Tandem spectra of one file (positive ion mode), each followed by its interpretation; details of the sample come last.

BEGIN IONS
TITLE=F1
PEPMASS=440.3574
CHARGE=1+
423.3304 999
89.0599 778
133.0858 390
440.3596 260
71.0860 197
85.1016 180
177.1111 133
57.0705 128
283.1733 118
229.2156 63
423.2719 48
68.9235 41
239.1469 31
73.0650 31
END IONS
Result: [M+NH4]+ of C22H46O7; a weak lead is CCCCCCCCCCOCCOCCOCCOCCOCCOCCO or something close to it. Likely class: Organooxygen compounds. tR 15.8 min.
Candidates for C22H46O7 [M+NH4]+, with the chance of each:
- CCCCCCCCCCOCCOCCOCCOCCOCCOCCO (62%)
- CC(C)CCCCCCCOCCOCCOCCOCCOCCOCCO (6%)
- other (32%)
Peak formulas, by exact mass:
- 440.3596 = precursor
- 423.3304 = C22H47O7+ (loss of NH3)
- 229.2156 = C14H29O2+
- 177.1111 = C8H17O4+
- 133.0858 = C6H13O3+
- 89.0599 = C4H9O2+
- 85.1016 = C6H13+
- 71.0860 = C5H11+
- 57.0705 = C4H9+

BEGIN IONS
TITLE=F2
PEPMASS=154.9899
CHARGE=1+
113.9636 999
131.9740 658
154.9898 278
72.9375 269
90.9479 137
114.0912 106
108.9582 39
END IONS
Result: Reads as inorganic or metal-containing ion. tR 16.2 min.

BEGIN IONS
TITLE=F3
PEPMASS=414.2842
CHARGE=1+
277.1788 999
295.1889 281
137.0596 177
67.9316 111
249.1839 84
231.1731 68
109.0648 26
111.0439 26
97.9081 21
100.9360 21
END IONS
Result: Ion C22H40NO6+, likely [M+NH4]+ of C22H36O6; structure open. Some main peaks are unassigned, so the spectrum may be mixed. tR 16.0 min.

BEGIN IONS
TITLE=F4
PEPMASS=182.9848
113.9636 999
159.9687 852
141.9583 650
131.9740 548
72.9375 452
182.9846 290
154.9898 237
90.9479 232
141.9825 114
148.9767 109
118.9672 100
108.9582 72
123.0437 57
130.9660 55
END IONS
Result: Reads as inorganic or metal-containing ion. tR 16.1 min.

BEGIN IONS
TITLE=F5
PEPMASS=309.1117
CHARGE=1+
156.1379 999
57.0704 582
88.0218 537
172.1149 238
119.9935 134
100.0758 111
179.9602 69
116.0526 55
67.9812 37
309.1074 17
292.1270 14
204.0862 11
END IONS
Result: Fragments with one fitting formula: 156.1379 C9H18NO+, 100.0758 C5H10NO+. tR 15.8 min.

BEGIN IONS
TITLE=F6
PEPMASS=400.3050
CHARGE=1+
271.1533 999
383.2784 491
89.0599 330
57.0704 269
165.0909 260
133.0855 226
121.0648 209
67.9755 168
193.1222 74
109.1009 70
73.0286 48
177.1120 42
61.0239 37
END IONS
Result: Likely Triton X-45(n=4), CC(C)(C)CC(C)(C)c1ccc(OCCOCCOCCOCCO)cc1 (C22H38O5, [M+NH4]+). Likely class: Benzene and substituted derivatives. tR 15.9 min.
Candidates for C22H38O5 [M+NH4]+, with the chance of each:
- Triton X-45(n=4), CC(C)(C)CC(C)(C)c1ccc(OCCOCCOCCOCCO)cc1 (78%)
- other (22%)
Peak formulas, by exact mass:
- 383.2784 = C22H39O5+ (loss of NH3)
- 271.1533 = C14H23O5+ (loss of C8H19N)
- 193.1222 = C12H17O2+
- 165.0909 = C10H13O2+
- 121.0648 = C8H9O+
- 109.1009 = C8H13+
- 73.0286 = C3H5O2+
- 57.0704 = C4H9+

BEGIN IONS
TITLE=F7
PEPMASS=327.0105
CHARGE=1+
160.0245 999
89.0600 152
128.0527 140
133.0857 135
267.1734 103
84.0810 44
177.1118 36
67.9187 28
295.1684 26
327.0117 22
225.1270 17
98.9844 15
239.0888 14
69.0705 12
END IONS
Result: Fragments with one fitting formula: 89.0600 C4H9O2+. Commonly read as 89.0600 (polyethylene glycol unit), though other structures fit. tR 16.0 min.

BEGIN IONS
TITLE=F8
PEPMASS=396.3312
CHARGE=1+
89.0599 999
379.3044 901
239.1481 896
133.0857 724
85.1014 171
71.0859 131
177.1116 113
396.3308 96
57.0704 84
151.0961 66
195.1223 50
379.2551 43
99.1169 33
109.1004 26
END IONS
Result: [M+NH4]+ of C20H42O6; a weak lead is 2-[2-[2-[2-(2-decoxyethoxy)ethoxy]ethoxy]ethoxy]ethanol, CCCCCCCCCCOCCOCCOCCOCCOCCO or something close to it. Likely class: Organooxygen compounds. tR 15.6 min.
Candidates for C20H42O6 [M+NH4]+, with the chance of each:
- 2-[2-[2-[2-(2-decoxyethoxy)ethoxy]ethoxy]ethoxy]ethanol, CCCCCCCCCCOCCOCCOCCOCCOCCO (56%)
- CCCCC(C)CCCCOCCOCCOCCOCCOCCO (6%)
- CCCCCC(CCC)COCCOCCOCCOCCOCCO (4%)
- other (34%)
Peak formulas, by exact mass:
- 396.3308 = precursor
- 379.3044 = C20H43O6+ (loss of NH3)
- 239.1481 = C10H23O6+ (loss of C10H23N)
- 195.1223 = C8H19O5+
- 177.1116 = C8H17O4+
- 151.0961 = C6H15O4+
- 133.0857 = C6H13O3+
- 89.0599 = C4H9O2+
- 85.1014 = C6H13+
- 71.0859 = C5H11+
- 57.0704 = C4H9+

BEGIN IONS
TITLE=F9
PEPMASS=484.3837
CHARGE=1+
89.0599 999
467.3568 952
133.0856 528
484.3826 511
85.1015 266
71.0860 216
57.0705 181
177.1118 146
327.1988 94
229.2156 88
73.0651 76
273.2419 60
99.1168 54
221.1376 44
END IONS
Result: [M+NH4]+ of C24H50O8; a weak lead is CCCCCCCCCCOCCOCCOCCOCCOCCOCCOCCO or something close to it. Likely class: Organooxygen compounds. tR 15.7 min.
Candidates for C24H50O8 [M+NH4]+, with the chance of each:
- CCCCCCCCCCOCCOCCOCCOCCOCCOCCOCCO (67%)
- other (33%)
Peak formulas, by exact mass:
- 484.3826 = precursor
- 467.3568 = C24H51O8+ (loss of NH3)
- 229.2156 = C14H29O2+
- 221.1376 = C10H21O5+
- 177.1118 = C8H17O4+
- 133.0856 = C6H13O3+
- 99.1168 = C7H15+
- 89.0599 = C4H9O2+
- 85.1015 = C6H13+
- 73.0651 = C4H9O+
- 71.0860 = C5H11+
- 57.0705 = C4H9+

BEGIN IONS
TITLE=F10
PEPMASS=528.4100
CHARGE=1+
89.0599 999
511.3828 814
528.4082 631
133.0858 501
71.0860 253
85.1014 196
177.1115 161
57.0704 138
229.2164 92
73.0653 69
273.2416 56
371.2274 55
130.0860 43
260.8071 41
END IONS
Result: [M+NH4]+ of C26H54O9; a weak lead is CCCCCCCCCCOCCOCCOCCOCCOCCOCCOCCOCCO or something close to it. Likely class: Organooxygen compounds. tR 15.7 min.
Candidates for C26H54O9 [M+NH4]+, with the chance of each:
- CCCCCCCCCCOCCOCCOCCOCCOCCOCCOCCOCCO (69%)
- other (31%)
Peak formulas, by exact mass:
- 528.4082 = precursor
- 511.3828 = C26H55O9+ (loss of NH3)
- 371.2274 = C16H35O9+ (loss of C10H23N)
- 273.2416 = C16H33O3+
- 229.2164 = C14H29O2+
- 177.1115 = C8H17O4+
- 133.0858 = C6H13O3+
- 89.0599 = C4H9O2+
- 85.1014 = C6H13+
- 73.0653 = C4H9O+
- 71.0860 = C5H11+
- 57.0704 = C4H9+

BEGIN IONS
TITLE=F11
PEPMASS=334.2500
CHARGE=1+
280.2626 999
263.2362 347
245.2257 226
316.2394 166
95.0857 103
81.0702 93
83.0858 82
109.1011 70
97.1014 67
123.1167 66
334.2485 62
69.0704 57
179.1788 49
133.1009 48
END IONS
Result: Losses from the precursor: H2O to 316.2394. Fragments with one fitting formula: 123.1167 C9H15+, 109.1011 C8H13+, 97.1014 C7H13+, 95.0857 C7H11+, 83.0858 C6H11+, 81.0702 C6H9+. tR 15.8 min.

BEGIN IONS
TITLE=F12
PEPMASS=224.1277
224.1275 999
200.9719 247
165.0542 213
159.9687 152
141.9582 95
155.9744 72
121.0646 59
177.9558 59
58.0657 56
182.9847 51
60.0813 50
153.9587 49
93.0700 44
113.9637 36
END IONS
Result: Best ion formula, uncertain: C12H18NO3+. tR 15.8 min.

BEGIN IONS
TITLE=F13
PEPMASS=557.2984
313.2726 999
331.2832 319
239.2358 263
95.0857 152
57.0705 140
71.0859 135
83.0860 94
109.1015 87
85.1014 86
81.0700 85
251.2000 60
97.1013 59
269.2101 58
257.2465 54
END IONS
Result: Likely the lipid SQMG 16:0 (C25H48O11S, [M+H]+). tR 15.5 min.
Peak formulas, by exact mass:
- 331.2832 = C19H39O4+
- 313.2726 = C19H37O3+
- 269.2101 = C16H29O3+
- 257.2465 = C16H33O2+
- 251.2000 = C16H27O2+
- 239.2358 = C16H31O+
- 109.1015 = C8H13+
- 97.1013 = C7H13+
- 95.0857 = C7H11+
- 85.1014 = C6H13+
- 83.0860 = C6H11+
- 81.0700 = C6H9+
- 71.0859 = C5H11+
- 57.0705 = C4H9+

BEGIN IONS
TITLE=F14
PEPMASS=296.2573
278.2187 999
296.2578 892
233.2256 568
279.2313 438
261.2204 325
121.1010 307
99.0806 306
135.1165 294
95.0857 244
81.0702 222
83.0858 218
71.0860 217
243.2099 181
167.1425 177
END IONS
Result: Best ion formula, uncertain: C18H34NO2+. tR 15.7 min.
Peak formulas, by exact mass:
- 296.2578 = precursor
- 279.2313 = C18H31O2+ (loss of NH3)
- 261.2204 = C18H29O+ (loss of H2O + NH3)
- 243.2099 = C18H27+ (loss of 2 H2O + NH3)
- 233.2256 = C17H29+ (loss of CH5NO2)
- 167.1425 = C11H19O+ (loss of C7H15NO)
- 135.1165 = C10H15+ (loss of C8H19NO2)
- 121.1010 = C9H13+ (loss of C9H21NO2)
- 99.0806 = C6H11O+ (loss of C12H23NO)
- 95.0857 = C7H11+
- 83.0858 = C6H11+
- 81.0702 = C6H9+
- 71.0860 = C5H11+

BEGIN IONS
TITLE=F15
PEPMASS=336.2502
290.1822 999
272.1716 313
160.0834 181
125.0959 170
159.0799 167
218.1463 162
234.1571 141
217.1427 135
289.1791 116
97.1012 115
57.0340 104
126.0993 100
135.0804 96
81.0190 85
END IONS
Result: Best ion formula, uncertain: C18H35NNaO3+. A better scan would help confirm this. Some main peaks are unassigned, so the spectrum may be mixed. tR 15.2 min.

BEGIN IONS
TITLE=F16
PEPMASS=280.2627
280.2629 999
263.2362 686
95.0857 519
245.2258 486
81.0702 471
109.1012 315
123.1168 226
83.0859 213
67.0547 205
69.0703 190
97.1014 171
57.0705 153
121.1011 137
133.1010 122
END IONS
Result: Composition C18H34NO+; not identified further. Likely class: Fatty Acyls. tR 15.3 min.
Peak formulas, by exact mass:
- 280.2629 = precursor
- 263.2362 = C18H31O+ (loss of NH3)
- 245.2258 = C18H29+ (loss of H2O + NH3)
- 133.1010 = C10H13+ (loss of C8H21NO)
- 123.1168 = C9H15+ (loss of C9H19NO)
- 121.1011 = C9H13+ (loss of C9H21NO)
- 109.1012 = C8H13+ (loss of C10H21NO)
- 97.1014 = C7H13+ (loss of C11H21NO)
- 95.0857 = C7H11+ (loss of C11H23NO)
- 83.0859 = C6H11+ (loss of C12H23NO)
- 81.0702 = C6H9+ (loss of C12H25NO)
- 69.0703 = C5H9+
- 67.0547 = C5H7+
- 57.0705 = C4H9+

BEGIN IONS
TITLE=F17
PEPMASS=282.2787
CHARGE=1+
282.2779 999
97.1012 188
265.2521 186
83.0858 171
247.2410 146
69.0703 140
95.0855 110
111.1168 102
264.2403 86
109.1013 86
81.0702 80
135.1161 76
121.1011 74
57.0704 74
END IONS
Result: Ion C18H36NO+, likely [M+H]+ of C18H35NO; structure open. Likely class: Fatty Acyls. tR 15.6 min.
Peak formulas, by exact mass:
- 282.2779 = precursor
- 265.2521 = C18H33O+ (loss of NH3)
- 247.2410 = C18H31+ (loss of H2O + NH3)
- 135.1161 = C10H15+ (loss of C8H21NO)
- 121.1011 = C9H13+ (loss of C9H23NO)
- 111.1168 = C8H15+ (loss of C10H21NO)
- 109.1013 = C8H13+ (loss of C10H23NO)
- 97.1012 = C7H13+ (loss of C11H23NO)
- 95.0855 = C7H11+ (loss of C11H25NO)
- 83.0858 = C6H11+ (loss of C12H25NO)
- 81.0702 = C6H9+
- 69.0703 = C5H9+
- 57.0704 = C4H9+

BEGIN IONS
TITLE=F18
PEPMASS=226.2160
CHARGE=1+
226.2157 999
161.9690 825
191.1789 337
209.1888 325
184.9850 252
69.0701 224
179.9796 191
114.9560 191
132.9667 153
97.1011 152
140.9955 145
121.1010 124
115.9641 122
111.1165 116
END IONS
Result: Composition C14H28NO+; not identified further. tR 15.5 min.

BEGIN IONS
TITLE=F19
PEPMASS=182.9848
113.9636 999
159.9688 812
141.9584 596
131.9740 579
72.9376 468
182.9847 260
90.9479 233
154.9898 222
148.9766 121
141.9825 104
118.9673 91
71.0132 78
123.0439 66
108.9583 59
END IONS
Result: Reads as inorganic or metal-containing ion. tR 15.3 min.

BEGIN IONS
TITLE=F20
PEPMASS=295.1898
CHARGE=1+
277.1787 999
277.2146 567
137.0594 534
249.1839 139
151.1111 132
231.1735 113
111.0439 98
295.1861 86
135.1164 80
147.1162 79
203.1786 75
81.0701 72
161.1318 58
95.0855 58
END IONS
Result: Composition C17H27O4+; not identified further. A better scan would help confirm this. tR 16.0 min.
Peak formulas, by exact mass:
- 277.1787 = C17H25O3+ (loss of H2O)
- 249.1839 = C16H25O2+ (loss of CH2O2)
- 231.1735 = C16H23O+ (loss of CH2O2 + H2O)
- 203.1786 = C15H23+ (loss of C2H4O4)
- 161.1318 = C12H17+ (loss of C5H10O4)
- 151.1111 = C10H15O+ (loss of C7H12O3)
- 147.1162 = C11H15+ (loss of C6H12O4)
- 137.0594 = C8H9O2+ (loss of C9H18O2)
- 135.1164 = C10H15+ (loss of C7H12O4)
- 111.0439 = C6H7O2+ (loss of C11H20O2)
- 95.0855 = C7H11+
- 81.0701 = C6H9+

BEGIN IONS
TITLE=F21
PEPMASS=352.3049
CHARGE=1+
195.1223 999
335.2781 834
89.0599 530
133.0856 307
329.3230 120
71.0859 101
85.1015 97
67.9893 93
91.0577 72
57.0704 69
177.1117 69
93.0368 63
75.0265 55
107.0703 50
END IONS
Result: [M+NH4]+ of C18H38O5; a weak lead is 2-[2-[2-(2-decoxyethoxy)ethoxy]ethoxy]ethanol, CCCCCCCCCCOCCOCCOCCOCCO or something close to it. Likely class: Organooxygen compounds. tR 15.6 min.
Candidates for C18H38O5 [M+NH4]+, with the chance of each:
- 2-[2-[2-(2-decoxyethoxy)ethoxy]ethoxy]ethanol, CCCCCCCCCCOCCOCCOCCOCCO (63%)
- 2-[2-[2-[2-(8-methylnonoxy)ethoxy]ethoxy]ethoxy]ethanol, CC(C)CCCCCCCOCCOCCOCCOCCO (3%)
- other (34%)
Peak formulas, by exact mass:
- 335.2781 = C18H39O5+ (loss of NH3)
- 195.1223 = C8H19O5+ (loss of C10H23N)
- 107.0703 = C4H11O3+
- 85.1015 = C6H13+
- 71.0859 = C5H11+
- 57.0704 = C4H9+

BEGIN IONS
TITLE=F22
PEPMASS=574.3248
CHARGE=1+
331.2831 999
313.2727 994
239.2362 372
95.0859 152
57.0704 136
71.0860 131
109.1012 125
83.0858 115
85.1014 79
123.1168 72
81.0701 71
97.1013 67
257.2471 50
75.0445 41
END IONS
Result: A weak lead: SQMG 16:0, C25H48O11S, [M+NH4]+. tR 15.5 min.
Peak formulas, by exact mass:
- 331.2831 = C19H39O4+
- 313.2727 = C19H37O3+
- 257.2471 = C16H33O2+
- 239.2362 = C16H31O+
- 123.1168 = C9H15+
- 109.1012 = C8H13+
- 97.1013 = C7H13+
- 95.0859 = C7H11+
- 85.1014 = C6H13+
- 83.0858 = C6H11+
- 81.0701 = C6H9+
- 75.0445 = C3H7O2+
- 71.0860 = C5H11+
- 57.0704 = C4H9+

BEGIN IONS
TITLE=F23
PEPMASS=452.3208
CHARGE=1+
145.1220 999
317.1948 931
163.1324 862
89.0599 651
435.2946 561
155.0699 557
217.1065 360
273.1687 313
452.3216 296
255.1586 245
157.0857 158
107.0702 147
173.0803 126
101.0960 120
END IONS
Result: Tentatively Bis[2-(2-butoxyethoxy)ethyl] hexandioate, CCCCOCCOCCOC(=O)CCCCC(=O)OCCOCCOCCCC (C22H42O8, [M+NH4]+). tR 15.4 min.
Candidates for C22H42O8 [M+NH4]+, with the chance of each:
- Bis[2-(2-butoxyethoxy)ethyl] hexandioate, CCCCOCCOCCOC(=O)CCCCC(=O)OCCOCCOCCCC (69%)
- bis[2-(2-butoxyethoxy)ethyl] 2-propylpropanedioate, CCCCOCCOCCOC(=O)C(CCC)C(=O)OCCOCCOCCCC (3%)
- other (28%)
Peak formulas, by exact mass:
- 452.3216 = precursor
- 435.2946 = C22H43O8+ (loss of NH3)
- 217.1065 = C10H17O5+
- 173.0803 = C8H13O4+
- 163.1324 = C8H19O3+
- 157.0857 = C8H13O3+
- 155.0699 = C8H11O3+
- 145.1220 = C8H17O2+
- 107.0702 = C4H11O3+
- 101.0960 = C6H13O+
- 89.0599 = C4H9O2+

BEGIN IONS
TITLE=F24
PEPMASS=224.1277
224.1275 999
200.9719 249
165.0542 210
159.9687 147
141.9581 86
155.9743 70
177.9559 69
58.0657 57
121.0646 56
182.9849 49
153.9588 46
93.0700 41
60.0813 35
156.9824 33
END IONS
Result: Best ion formula, uncertain: C12H18NO3+. tR 15.2 min.

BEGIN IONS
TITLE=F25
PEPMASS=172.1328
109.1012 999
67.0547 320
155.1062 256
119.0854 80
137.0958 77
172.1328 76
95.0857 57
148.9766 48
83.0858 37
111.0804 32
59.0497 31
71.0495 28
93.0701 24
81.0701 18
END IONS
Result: Ion C9H18NO2+, likely [M+NH4]+ of C9H14O2; structure open. tR 15.1 min.
Peak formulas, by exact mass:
- 172.1328 = precursor
- 155.1062 = C9H15O2+ (loss of NH3)
- 137.0958 = C9H13O+ (loss of H2O + NH3)
- 119.0854 = C9H11+ (loss of 2 H2O + NH3)
- 109.1012 = C8H13+ (loss of CH5NO2)
- 95.0857 = C7H11+ (loss of C2H7NO2)
- 67.0547 = C5H7+ (loss of C4H11NO2)

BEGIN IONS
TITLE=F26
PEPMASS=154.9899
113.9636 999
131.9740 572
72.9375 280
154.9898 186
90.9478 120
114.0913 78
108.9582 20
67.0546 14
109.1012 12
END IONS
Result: Reads as inorganic or metal-containing ion. tR 15.4 min.

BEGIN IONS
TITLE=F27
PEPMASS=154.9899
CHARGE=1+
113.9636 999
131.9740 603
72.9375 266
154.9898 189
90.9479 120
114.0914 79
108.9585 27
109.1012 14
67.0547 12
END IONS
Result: Reads as inorganic or metal-containing ion. tR 14.9 min.

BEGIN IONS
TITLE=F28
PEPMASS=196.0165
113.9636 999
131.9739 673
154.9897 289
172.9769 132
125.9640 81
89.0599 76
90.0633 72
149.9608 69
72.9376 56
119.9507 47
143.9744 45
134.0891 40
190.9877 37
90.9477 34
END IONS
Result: Reads as inorganic or metal-containing ion. tR 15.1 min.

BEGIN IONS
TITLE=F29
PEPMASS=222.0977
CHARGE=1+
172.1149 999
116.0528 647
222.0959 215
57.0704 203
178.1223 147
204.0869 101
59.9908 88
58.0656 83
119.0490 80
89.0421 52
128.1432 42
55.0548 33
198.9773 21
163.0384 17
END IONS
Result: Tentatively hydroxy N,N-dibutylcarbamodithioate, CCCCN(CCCC)C(=S)SO (C9H19NOS2, [M+H]+). Likely class: Organonitrogen compounds. tR 15.0 min.
Candidates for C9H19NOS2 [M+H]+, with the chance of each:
- hydroxy N,N-dibutylcarbamodithioate, CCCCN(CCCC)C(=S)SO (59%)
- other (41%)
Peak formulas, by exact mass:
- 222.0959 = precursor
- 204.0869 = C9H18NS2+ (loss of H2O)
- 172.1149 = C9H18NS+ (loss of H2OS)
- 128.1432 = C8H18N+ (loss of CH2OS2)
- 116.0528 = C5H10NS+ (loss of C4H10OS)
- 89.0421 = C4H9S+ (loss of C5H11NOS)
- 59.9908 = CH2NS+ (loss of C8H18OS)
- 58.0656 = C3H8N+ (loss of C6H12OS2)
- 57.0704 = C4H9+ (loss of C5H11NOS2)

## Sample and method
Sample origin: Solanum cladotrichum
Instrument: Q Exactive Plus
Study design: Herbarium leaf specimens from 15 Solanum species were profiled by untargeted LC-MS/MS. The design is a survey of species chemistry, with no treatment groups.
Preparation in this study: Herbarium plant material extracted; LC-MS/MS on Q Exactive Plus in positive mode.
Method: positive mode, Q Exactive Plus
Material: herbarium plant specimen
Project: RFA Herbarium Solanum samples 2018
